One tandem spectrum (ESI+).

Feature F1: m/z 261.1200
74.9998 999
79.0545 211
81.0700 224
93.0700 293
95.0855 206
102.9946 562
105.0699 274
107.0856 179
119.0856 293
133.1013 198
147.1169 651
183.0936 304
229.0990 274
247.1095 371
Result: Small ions: 133.1013 C10H13+, 119.0856 C9H11+, 107.0856 C8H11+, 105.0699 C8H9+, 95.0855 C7H11+, 93.0700 C7H9+, 81.0700 C6H9+, 79.0545 C6H7+. RT = 275 s

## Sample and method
Source given for the study: environmental samples
Instrument: Q Exactive
Study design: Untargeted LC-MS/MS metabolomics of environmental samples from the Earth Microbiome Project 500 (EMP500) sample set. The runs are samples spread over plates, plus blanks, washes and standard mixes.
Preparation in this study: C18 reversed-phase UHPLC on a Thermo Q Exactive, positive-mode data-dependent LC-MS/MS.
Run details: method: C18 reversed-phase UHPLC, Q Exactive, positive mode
Title: EMP 500 Metabolomics
Keywords: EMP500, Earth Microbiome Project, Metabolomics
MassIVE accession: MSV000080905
